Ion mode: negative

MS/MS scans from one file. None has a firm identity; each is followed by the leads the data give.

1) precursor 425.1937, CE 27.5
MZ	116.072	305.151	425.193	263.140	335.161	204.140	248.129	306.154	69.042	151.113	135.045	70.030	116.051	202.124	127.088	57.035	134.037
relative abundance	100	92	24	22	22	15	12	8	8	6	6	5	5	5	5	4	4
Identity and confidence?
Ranked ion formulas (unconfirmed): C20H29N2O8-, score 0.23. Low-mass fragments fit 151.113 C10H15O-, 116.072 C5H10NO2-, 70.030 C3H4NO-.

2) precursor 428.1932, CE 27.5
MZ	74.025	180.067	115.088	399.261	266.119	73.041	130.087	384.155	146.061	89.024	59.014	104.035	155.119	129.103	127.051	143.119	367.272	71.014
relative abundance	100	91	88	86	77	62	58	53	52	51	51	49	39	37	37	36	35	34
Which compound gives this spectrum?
Low-mass fragments fit 155.119 C8H15N2O-, 143.119 C7H15N2O-, 130.087 C6H12NO2-, 129.103 C6H13N2O-, 127.051 C5H7N2O2-, 115.088 C5H11N2O-, 104.035 C3H6NO3-, 89.024 C3H5O3-, 74.025 C2H4NO2-, 73.041 C2H5N2O-, 71.014 C3H3O2-, 59.014 C2H3O2-.

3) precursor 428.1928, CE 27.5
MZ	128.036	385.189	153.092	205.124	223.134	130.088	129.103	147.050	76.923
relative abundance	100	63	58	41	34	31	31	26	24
ann	C5H6NO3-	C19H29O8- (HNCO lost)	C9H13O2-	C13H17O2-	C13H19O3-	C6H12NO2-	-	-	-
Annotation?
Best ion formula, uncertain: C20H30NO9-.

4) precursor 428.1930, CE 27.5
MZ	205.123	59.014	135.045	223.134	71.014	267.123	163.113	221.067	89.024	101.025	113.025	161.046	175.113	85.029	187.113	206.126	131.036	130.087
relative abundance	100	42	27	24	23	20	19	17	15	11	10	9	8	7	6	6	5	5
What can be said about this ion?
Low-mass fragments fit 163.113 C11H15O-, 131.036 C5H7O4-, 113.025 C5H5O3-, 101.025 C4H5O3-, 89.024 C3H5O3-, 85.029 C4H5O2-, 71.014 C3H3O2-, 59.014 C2H3O2-.

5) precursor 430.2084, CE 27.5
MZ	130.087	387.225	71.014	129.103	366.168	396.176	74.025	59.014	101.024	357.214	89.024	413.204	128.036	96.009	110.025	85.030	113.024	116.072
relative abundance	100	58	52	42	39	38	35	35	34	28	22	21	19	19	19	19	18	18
ann	C6H12NO2-	-	C3H3O2-	-	-	-	C2H4NO2-	C2H3O2-	C4H5O3-	-	C3H5O3-	-	C5H6NO3-	C4H2NO2-	C5H4NO2-	C4H5O2-	C5H5O3-	C5H10NO2-
What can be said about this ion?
Best ion formula, uncertain: C20H32NO9-.

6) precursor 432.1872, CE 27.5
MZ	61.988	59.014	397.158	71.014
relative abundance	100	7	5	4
ann	-	C2H3O2-	-	C3H3O2-
Best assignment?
Best ion formula, uncertain: C19H30NO10-.

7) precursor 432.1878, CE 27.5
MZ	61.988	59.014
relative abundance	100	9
ann	-	C2H3O2-
Which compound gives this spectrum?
Best ion formula, uncertain: C19H30NO10-.

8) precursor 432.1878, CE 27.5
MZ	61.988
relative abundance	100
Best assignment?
Best ion formula, uncertain: C19H30NO10-.

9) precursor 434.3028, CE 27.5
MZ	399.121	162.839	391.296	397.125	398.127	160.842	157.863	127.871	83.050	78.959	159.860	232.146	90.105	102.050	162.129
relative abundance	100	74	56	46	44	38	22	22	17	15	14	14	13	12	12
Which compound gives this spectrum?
Low-mass fragments fit 162.129 C11H16N-, 83.050 C5H7O-.

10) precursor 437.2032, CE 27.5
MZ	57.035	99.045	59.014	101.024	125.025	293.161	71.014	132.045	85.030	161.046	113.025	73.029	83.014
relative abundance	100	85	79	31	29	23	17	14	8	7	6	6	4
ann	C3H5O-	C5H7O2-	C2H3O2-	C4H5O3-	C6H5O3-	C13H25O7- (C6H8O4 lost)	C3H3O2-	-	C4H5O2-	C6H9O5-	C5H5O3-	C3H5O2-	C4H3O2-
Best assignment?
[M-H]- of C19H34O11; a weak lead is CC(CC(O)C(C)C)OC1OC(COC(=O)CC(C)(O)CC(=O)O)C(O)C(O)C1O or something close to it.

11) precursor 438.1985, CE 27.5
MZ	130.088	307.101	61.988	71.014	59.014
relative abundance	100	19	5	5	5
ann	C6H12NO2-	-	-	C3H3O2-	C2H3O2-
What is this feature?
Likely formula C18H33NO11 ([M-H]-, ion C18H32NO11-).

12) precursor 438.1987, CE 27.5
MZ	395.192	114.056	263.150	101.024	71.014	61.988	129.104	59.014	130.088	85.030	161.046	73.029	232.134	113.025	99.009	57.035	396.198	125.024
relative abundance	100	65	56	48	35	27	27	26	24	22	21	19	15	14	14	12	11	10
ann	-	C5H8NO2-	C12H23O6- (C6H9NO5 lost)	C4H5O3-	C3H3O2-	-	-	C2H3O2-	C6H12NO2-	C4H5O2-	C6H9O5-	C3H5O2-	C14H18NO2-	C5H5O3-	C4H3O3-	C3H5O-	-	C6H5O3-
Identity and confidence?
Best ion formula, uncertain: C18H32NO11-.

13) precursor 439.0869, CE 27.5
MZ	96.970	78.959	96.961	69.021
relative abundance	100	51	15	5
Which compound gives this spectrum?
Ranked ion formulas (unconfirmed): C17H25Cl2N2O5S-, score 0.11.

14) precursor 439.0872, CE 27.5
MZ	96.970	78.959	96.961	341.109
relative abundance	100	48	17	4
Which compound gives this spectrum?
Ranked ion formulas (unconfirmed): C13H20N4O11P-, score 0.47.

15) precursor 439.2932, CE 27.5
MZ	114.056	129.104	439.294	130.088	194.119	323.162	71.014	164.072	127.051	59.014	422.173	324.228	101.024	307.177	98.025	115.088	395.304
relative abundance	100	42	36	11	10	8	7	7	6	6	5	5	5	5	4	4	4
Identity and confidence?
Ranked ion formulas (unconfirmed): C22H39N4O5-, score 0.42. Low-mass fragments fit 130.088 C6H12NO2-, 129.104 C6H13N2O-, 127.051 C5H7N2O2-, 114.056 C5H8NO2-, 71.014 C3H3O2-, 59.014 C2H3O2-.

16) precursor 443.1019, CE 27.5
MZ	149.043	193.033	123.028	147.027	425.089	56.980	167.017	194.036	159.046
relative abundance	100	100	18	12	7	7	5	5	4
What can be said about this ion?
Ranked ion formulas (unconfirmed): C19H23O10S-, score 0.66. The first would be C19H24O10S as [M-H]-. Assuming C19H23O10S-: assigned ions: 193.033 C10H9O2S-, 167.017 C8H7O2S-, 159.046 C10H7O2-, 149.043 C9H9S-, 147.027 C9H7S-, 123.028 C7H7S-, 56.980 C2HS-.

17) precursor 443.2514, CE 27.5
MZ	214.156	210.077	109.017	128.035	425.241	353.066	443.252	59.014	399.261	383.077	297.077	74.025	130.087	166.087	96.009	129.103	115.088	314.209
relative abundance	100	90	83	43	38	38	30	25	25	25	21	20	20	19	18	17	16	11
ann	C10H20N3O2-	C10H12NO4-	C5H3NO2-•	C5H6NO3-	C20H33N4O6- (H2O lost)	-	C20H35N4O7- precursor	C2H3O2-	-	-	-	C2H4NO2-	C6H12NO2-	C9H12NO2-	C4H2NO2-	C6H13N2O-	C5H11N2O-	C15H28N3O4- (C5H7NO3 lost)
Identity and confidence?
Best ion formula, uncertain: C20H35N4O7-.

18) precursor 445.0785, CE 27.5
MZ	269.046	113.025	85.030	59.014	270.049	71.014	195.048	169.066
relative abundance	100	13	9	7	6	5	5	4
ann	C15H9O5- (C6H8O6 lost)	C5H5O3-	C4H5O2-	C2H3O2-	-	C3H3O2-	-	C12H9O-
Annotation?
[M-H]- of C21H18O11; probably apigenin-7-O-glucuronide, O=C(O)C1OC(Oc2cc(O)c3c(=O)cc(-c4ccc(O)cc4)oc3c2)C(O)C(O)C1O or a near isomer. Likely class: Flavonoids.
Ranked candidates for C21H18O11 [M-H]-: 0.20 5,7,2'-Trihydroxyflavone 7-glucuronide, O=C(O)C1OC(Oc2cc(O)c3c(=O)cc(-c4ccccc4O)oc3c2)C(O)C(O)C1O | 0.13 apigenin-7-O-glucuronide, O=C(O)C1OC(Oc2cc(O)c3c(=O)cc(-c4ccc(O)cc4)oc3c2)C(O)C(O)C1O | 0.03 O=C(O)C1OC(Oc2cc(O)c3c(=O)c(-c4ccc(O)cc4)coc3c2)C(O)C(O)C1O | 0.64 none of these

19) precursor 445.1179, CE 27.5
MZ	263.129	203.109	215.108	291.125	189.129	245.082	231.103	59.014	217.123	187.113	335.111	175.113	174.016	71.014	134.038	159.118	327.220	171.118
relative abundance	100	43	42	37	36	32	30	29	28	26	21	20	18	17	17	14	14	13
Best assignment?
Low-mass fragments fit 171.118 C13H15-, 159.118 C12H15-, 71.014 C3H3O2-, 59.014 C2H3O2-.

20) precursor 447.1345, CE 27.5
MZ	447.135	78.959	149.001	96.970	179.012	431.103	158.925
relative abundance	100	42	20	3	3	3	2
ann	C19H29O8P2- precursor	O3P-	C4H6O4P-	H2O4P-	C5H8O5P-	C18H25O8P2- (CH4 lost)	-
What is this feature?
Best ion formula, uncertain: C19H29O8P2-.
Ranked candidates for C19H30O8P2 [M-H]-: 0.47 CC(C)(C)c1ccc(OP2(=O)OCC3(COP(=O)(O)OC3)CO2)c(C(C)(C)C)c1 | 0.53 none of these

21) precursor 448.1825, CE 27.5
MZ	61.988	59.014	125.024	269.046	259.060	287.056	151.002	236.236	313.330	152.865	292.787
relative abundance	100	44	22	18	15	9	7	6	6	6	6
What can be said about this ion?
Low-mass fragments fit 125.024 C6H5O3-, 59.014 C2H3O2-.

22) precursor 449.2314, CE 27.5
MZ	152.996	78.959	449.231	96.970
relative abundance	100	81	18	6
ann	C3H6O5P-	O3P-	C21H38O8P- precursor	H2O4P-
What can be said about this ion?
Tentatively the lipid LPA 18:2;O (C21H39O8P, [M-H]-).

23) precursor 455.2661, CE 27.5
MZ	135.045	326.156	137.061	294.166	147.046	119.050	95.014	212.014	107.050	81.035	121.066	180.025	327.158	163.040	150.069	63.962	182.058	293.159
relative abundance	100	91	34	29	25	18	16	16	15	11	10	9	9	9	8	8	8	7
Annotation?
Ranked ion formulas (unconfirmed): C25H35N4O4-, score 0.12. Low-mass fragments fit 121.066 C8H9O-, 107.050 C7H7O-, 95.014 C5H3O2-, 81.035 C5H5O-.

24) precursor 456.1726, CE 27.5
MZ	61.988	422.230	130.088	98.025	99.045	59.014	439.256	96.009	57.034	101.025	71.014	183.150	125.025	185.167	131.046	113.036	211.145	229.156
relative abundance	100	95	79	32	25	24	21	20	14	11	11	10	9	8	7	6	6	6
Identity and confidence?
Low-mass fragments fit 130.088 C6H12NO2-, 125.025 C6H5O3-, 113.036 C4H5N2O2-, 101.025 C4H5O3-, 99.045 C5H7O2-, 98.025 C4H4NO2-, 96.009 C4H2NO2-, 71.014 C3H3O2-, 59.014 C2H3O2-, 57.034 C3H5O-.

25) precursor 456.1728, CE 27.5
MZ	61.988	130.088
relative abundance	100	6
ann	-	C6H12NO2-
What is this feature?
Best ion formula, uncertain: C17H30NO13-.
